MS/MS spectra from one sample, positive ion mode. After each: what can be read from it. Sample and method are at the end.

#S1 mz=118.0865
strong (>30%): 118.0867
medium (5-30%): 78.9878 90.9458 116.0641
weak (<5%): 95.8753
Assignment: Ion formula probably C5H12NO2+. RT = 87 s

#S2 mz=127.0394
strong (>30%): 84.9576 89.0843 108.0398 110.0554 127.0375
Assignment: Ion formula probably C6H7O3+. This scan alone may not settle the call. RT = 87 s

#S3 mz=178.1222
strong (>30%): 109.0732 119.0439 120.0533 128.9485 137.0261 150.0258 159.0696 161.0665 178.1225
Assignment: Ion formula probably C11H16NO+. This scan alone may not settle the call. Much of the strong signal is not assigned to this ion. RT = 89 s

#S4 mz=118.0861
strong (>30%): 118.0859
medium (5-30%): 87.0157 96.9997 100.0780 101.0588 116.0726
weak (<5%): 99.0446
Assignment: Mass differences fit NH3 to 101.0588. Ion formula probably C5H12NO2+. RT = 90 s

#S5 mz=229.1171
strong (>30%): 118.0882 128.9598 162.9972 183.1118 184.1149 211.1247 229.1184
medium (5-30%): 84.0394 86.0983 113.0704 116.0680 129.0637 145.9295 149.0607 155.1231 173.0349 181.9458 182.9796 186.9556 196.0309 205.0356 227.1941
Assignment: Mass differences fit CH2O2 to 183.1118. Ion formula C10H17N2O4+; adduct and structure open. This scan alone may not settle the call. Much of the strong signal is not assigned to this ion. RT = 93 s

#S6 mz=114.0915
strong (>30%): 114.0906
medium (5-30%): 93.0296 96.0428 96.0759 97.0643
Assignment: Mass differences fit NH3 to 97.0643. Ion formula C6H12NO+; adduct and structure open. RT = 93 s

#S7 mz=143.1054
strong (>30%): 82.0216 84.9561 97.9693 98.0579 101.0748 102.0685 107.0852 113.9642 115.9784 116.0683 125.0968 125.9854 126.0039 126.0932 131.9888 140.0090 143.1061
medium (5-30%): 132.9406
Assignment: Mass differences fit 2 H2O to 107.0852. Ion formula C8H15O2+; adduct and structure open. This scan alone may not settle the call. Much of the strong signal is not assigned to this ion. RT = 93 s

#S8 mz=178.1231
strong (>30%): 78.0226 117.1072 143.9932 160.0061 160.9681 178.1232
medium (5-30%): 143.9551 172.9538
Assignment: Ion formula probably C11H16NO+. This scan alone may not settle the call. Much of the strong signal is not assigned to this ion. RT = 93 s

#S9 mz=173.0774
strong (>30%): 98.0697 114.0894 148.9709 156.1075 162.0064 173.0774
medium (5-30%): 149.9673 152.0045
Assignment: Ion formula probably C6H14NaO4+. Another ion of the same compound would help confirm this. RT = 93 s

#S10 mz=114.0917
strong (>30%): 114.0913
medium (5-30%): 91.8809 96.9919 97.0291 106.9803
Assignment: Ion formula probably C6H12NO+. RT = 94 s

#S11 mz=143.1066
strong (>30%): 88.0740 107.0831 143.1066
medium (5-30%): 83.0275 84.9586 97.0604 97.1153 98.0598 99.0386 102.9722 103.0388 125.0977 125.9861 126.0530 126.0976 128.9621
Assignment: Ion formula probably C8H15O2+. Much of the strong signal is not assigned to this ion. RT = 96 s

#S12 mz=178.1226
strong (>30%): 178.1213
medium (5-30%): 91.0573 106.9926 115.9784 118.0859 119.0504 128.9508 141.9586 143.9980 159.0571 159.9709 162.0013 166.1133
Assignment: Ion formula probably C11H16NO+. This scan alone may not settle the call. Much of the strong signal is not assigned to this ion. RT = 99 s

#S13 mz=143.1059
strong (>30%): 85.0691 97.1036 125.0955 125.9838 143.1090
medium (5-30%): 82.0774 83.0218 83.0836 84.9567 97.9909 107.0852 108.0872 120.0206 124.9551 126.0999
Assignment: Mass differences fit H2O to 125.0955, 2 H2O to 107.0852. RT = 100 s

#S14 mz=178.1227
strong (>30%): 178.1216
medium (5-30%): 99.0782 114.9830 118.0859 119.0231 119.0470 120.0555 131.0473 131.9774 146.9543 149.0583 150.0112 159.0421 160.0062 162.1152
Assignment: Ion formula probably C11H16NO+. This scan alone may not settle the call. Much of the strong signal is not assigned to this ion. RT = 104 s

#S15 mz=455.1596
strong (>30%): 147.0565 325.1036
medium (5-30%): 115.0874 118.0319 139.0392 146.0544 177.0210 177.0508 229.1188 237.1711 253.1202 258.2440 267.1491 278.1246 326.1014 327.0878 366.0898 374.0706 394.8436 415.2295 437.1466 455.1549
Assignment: Mass differences fit H2O to 437.1466. Fragments with one fitting formula: 115.0874 C5H11N2O+. Candidate ion formulas, none certain: C27H23N2O5+ (77% of fragment height); C19H27N4O7S+ (86% of fragment height). RT = 106 s

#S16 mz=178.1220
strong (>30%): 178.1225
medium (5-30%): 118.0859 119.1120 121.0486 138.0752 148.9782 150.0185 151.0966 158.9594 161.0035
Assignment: Ion formula probably C11H16NO+. This scan alone may not settle the call. RT = 109 s

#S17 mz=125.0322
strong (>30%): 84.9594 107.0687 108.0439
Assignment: Ion formula probably C5H5N2O2+. RT = 110 s

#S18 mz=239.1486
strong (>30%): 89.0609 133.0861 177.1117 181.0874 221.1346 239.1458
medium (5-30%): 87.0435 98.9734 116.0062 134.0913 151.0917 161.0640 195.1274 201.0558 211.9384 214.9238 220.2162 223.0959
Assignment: Candidate ion formulas, none certain: C10H23O6+ (31% of fragment height). If right, neutral C10H22O6, [M+H]+. Under C10H23O6+: peaks explained: 177.1117 C8H17O4+, 133.0861 C6H13O3+, 89.0609 C4H9O2+, 87.0435 C4H7O2+. RT = 111 s

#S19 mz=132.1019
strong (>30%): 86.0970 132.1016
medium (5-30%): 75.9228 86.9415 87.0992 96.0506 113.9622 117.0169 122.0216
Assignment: Mass differences fit CH2O2 to 86.0970. Ion formula C6H14NO2+; adduct and structure open. This scan alone may not settle the call. RT = 115 s

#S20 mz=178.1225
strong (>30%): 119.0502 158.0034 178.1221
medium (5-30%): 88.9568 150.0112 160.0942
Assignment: Ion formula probably C11H16NO+. RT = 117 s

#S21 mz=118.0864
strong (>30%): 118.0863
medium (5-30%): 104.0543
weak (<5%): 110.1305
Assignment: Ion formula probably C5H12NO2+. This scan alone may not settle the call. RT = 120 s

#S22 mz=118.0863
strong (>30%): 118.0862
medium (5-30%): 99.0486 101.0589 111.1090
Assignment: Mass differences fit NH3 to 101.0589. Ion formula C5H12NO2+; adduct and structure open. RT = 123 s

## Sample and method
Sample origin: Homo sapiens
Acquired on: maXis
Time: week 4
Material: skin swab, Armpit
Treatment: common beauty products applied
Clinical group: healthy
Method: C18 positive ESI, maXis Q-TOF
Study: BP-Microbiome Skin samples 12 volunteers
